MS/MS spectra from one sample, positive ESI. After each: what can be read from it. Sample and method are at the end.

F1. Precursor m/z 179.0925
moz:81.045; intensity:5; label:C4H5N2+ loss of C4H6N2O
moz:95.061; intensity:24; label:C5H7N2+ loss of C3H4N2O
moz:96.056; intensity:8; label:C4H6N3+ loss of C4H5NO
moz:97.076; intensity:11; label:C5H9N2+ loss of C3H2N2O
moz:109.076; intensity:5; label:C6H9N2+ loss of C2H2N2O
moz:110.071; intensity:15; label:C5H8N3+ loss of C3H3NO
moz:111.092; intensity:8; label:C6H11N2+ loss of C2N2O
moz:111.968; intensity:6
moz:112.087; intensity:11; label:C5H10N3+ loss of C3HNO
moz:116.972; intensity:8
moz:120.056; intensity:7; label:C6H6N3+ loss of C2H5NO
moz:122.071; intensity:8; label:C6H8N3+ loss of C2H3NO
moz:136.087; intensity:16; label:C7H10N3+ loss of HNCO
moz:137.082; intensity:100; label:C6H9N4+ loss of C2H2O
moz:138.067; intensity:5
moz:138.086; intensity:7
moz:138.102; intensity:18
moz:139.061; intensity:9; label:C5H7N4O+ loss of C3H4
moz:139.098; intensity:11
moz:161.082; intensity:7; label:C8H9N4+ loss of H2O
moz:162.102; intensity:8
moz:179.093; intensity:22; label:C8H11N4O+ (precursor)
ID: Ion C8H11N4O+, likely [M+H]+ of C8H10N4O; structure open. Estimated probability 0.84. Elutes at 6.4 min.

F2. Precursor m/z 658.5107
moz:81.071; intensity:11; label:C6H9+
moz:83.087; intensity:5
moz:85.066; intensity:5
moz:85.077; intensity:22
moz:85.103; intensity:21
moz:87.046; intensity:17
moz:87.093; intensity:20
moz:89.060; intensity:100; label:C4H9O2+
moz:93.071; intensity:6
moz:97.066; intensity:6
moz:97.102; intensity:6
moz:109.102; intensity:7
moz:111.082; intensity:5
moz:115.077; intensity:5
moz:117.091; intensity:23; label:C6H13O2+
moz:125.097; intensity:6
moz:133.086; intensity:82
moz:149.098; intensity:15
moz:175.135; intensity:6
moz:177.114; intensity:19; label:C11H15NO+•
moz:315.293; intensity:6
moz:447.352; intensity:7
ID: Tentatively C13-Alcohol-10-ethoxylate, CCCCCCCCCCCCCOCCOCCOCCOCCOCCOCCOCCOCCOCCOCCO or a related isomer (C33H68O11, [M+NH4]+). Class: Organooxygen compounds. A better scan would help confirm this. Estimated probability 0.51. Elutes at 6.4 min.
Possible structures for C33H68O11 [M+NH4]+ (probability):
- 0.33 C13-Alcohol-10-ethoxylate, CCCCCCCCCCCCCOCCOCCOCCOCCOCCOCCOCCOCCOCCOCCO
- 0.04 CC(C)CCCCCCCCCCOCCOCCOCCOCCOCCOCCOCCOCCOCCOCCO
- 0.63 other

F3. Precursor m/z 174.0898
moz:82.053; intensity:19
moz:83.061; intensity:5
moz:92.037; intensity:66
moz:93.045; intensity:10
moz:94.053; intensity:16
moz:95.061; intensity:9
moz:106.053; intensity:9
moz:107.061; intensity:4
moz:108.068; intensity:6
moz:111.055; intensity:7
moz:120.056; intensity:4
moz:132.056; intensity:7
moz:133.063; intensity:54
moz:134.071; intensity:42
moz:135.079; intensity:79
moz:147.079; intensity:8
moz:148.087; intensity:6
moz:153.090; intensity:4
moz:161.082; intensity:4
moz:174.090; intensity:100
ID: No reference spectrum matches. No formula scored well. By mass alone: 134.071 C7H8N3+, 132.056 C7H6N3+, 120.056 C6H6N3+, 107.061 C6H7N2+, 95.061 C5H7N2+, 83.061 C4H7N2+. Elutes at 6.4 min.

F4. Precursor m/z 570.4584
moz:81.071; intensity:9
moz:85.077; intensity:8
moz:85.102; intensity:24; label:C6H13+
moz:87.045; intensity:4
moz:89.060; intensity:100; label:C4H9O2+
moz:93.071; intensity:8
moz:95.087; intensity:9
moz:97.076; intensity:22
moz:111.081; intensity:4; label:C7H11O+
moz:117.092; intensity:9
moz:133.086; intensity:63
moz:134.090; intensity:4
moz:153.128; intensity:5; label:C10H17O+
moz:177.112; intensity:23; label:C8H17O4+
moz:279.199; intensity:9
moz:371.233; intensity:10
moz:447.351; intensity:5
moz:553.439; intensity:9
ID: Ion formula probably C29H64NO9+. A better scan would help confirm this. Estimated probability 0.67. Elutes at 6.4 min.
Possible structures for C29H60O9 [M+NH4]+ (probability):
- 0.16 CCCCCCCCCCCC(C)OCCOCCOCCOCCOCCOCCOCCOCCO
- 0.09 CCCCCCCCCCCCCOCCOCCOCCOCCOCCOCCOCCOCCO
- 0.75 other

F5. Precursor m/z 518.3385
moz:251.046; intensity:47; label:C12H12O4P+
moz:252.049; intensity:6
moz:307.109; intensity:60; label:C16H20O4P+
moz:308.112; intensity:11
moz:363.171; intensity:100; label:C20H28O4P+ loss of C10H21N
moz:364.175; intensity:21
moz:419.234; intensity:42; label:C24H36O4P+ loss of C6H13N
moz:420.237; intensity:11
moz:475.296; intensity:17; label:C28H44O4P+ loss of C2H5N
moz:476.299; intensity:6
ID: Ion formula probably C30H49NO4P+. Estimated probability 0.70. Elutes at 6.4 min.

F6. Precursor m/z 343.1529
moz:105.034; intensity:72; label:C7H5O+
moz:106.037; intensity:8
moz:163.075; intensity:100; label:C10H11O2+ loss of C10H12O3
moz:164.079; intensity:11
ID: [M+H]+ of C20H22O5; probably Di(propylene glycol) dibenzoate, CC(COCC(C)OC(=O)c1ccccc1)OC(=O)c1ccccc1 or a near isomer. Class: Benzene and substituted derivatives. Estimated probability 0.84. Elutes at 6.4 min.
Possible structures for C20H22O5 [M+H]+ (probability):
- 0.31 Di(propylene glycol) dibenzoate, CC(COCC(C)OC(=O)c1ccccc1)OC(=O)c1ccccc1
- 0.11 2-(2-benzoyloxypropoxy)propyl benzoate, CC(COC(=O)c1ccccc1)OCC(C)OC(=O)c1ccccc1
- 0.10 3-(3-benzoyloxypropoxy)propyl benzoate, O=C(OCCCOCCCOC(=O)c1ccccc1)c1ccccc1
- 0.09 2-(1-benzoyloxypropan-2-yloxy)propyl benzoate, CC(COC(=O)c1ccccc1)OC(C)COC(=O)c1ccccc1
- 0.39 other

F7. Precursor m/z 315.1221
moz:105.034; intensity:18; label:C7H5O+
moz:149.060; intensity:100; label:C9H9O2+ loss of C9H10O3
moz:150.063; intensity:11
ID: [M+H]+ of C18H18O5; best candidate, uncertain: Diethylene glycol dibenzoate, O=C(OCCOCCOC(=O)c1ccccc1)c1ccccc1. Estimated probability 0.57. Elutes at 6.4 min.
Possible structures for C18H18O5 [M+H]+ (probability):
- 0.57 Diethylene glycol dibenzoate, O=C(OCCOCCOC(=O)c1ccccc1)c1ccccc1
- 0.43 other

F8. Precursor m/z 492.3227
moz:251.046; intensity:50; label:C12H12O4P+
moz:252.049; intensity:7
moz:307.109; intensity:66; label:C16H20O4P+ loss of C12H27N
moz:308.112; intensity:13
moz:363.171; intensity:100; label:C20H28O4P+ loss of C8H19N
moz:364.174; intensity:26
moz:419.234; intensity:39; label:C24H36O4P+ loss of C4H11N
moz:420.237; intensity:14
moz:475.296; intensity:15; label:C28H44O4P+ loss of NH3
moz:476.299; intensity:6
ID: [M+NH4]+ of C28H43O4P; best candidate, uncertain: bis(2,4-ditert-butylphenyl) hydrogen phosphate, CC(C)(C)c1ccc(OP(=O)(O)Oc2ccc(C(C)(C)C)cc2C(C)(C)C)c(C(C)(C)C)c1. Class: Organic phosphoric acids and derivatives. Estimated probability 0.64. Elutes at 6.4 min.
Possible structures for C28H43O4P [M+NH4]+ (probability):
- 0.64 bis(2,4-ditert-butylphenyl) hydrogen phosphate, CC(C)(C)c1ccc(OP(=O)(O)Oc2ccc(C(C)(C)C)cc2C(C)(C)C)c(C(C)(C)C)c1
- 0.04 bis(2,6-ditert-butylphenyl) hydrogen phosphate, CC(C)(C)c1cccc(C(C)(C)C)c1OP(=O)(O)Oc1c(C(C)(C)C)cccc1C(C)(C)C
- 0.03 bis(3,5-ditert-butylphenyl) hydrogen phosphate, CC(C)(C)c1cc(OP(=O)(O)Oc2cc(C(C)(C)C)cc(C(C)(C)C)c2)cc(C(C)(C)C)c1
- 0.29 other

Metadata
Source given for the study: drinking fountain
Acquired on: Q Exactive
Preparation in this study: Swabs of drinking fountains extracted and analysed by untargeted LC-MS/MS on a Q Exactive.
Material: drinking fountain swab
Setting: public drinking fountain
Project: Wide MS Course Human Habitat Group 5
Repository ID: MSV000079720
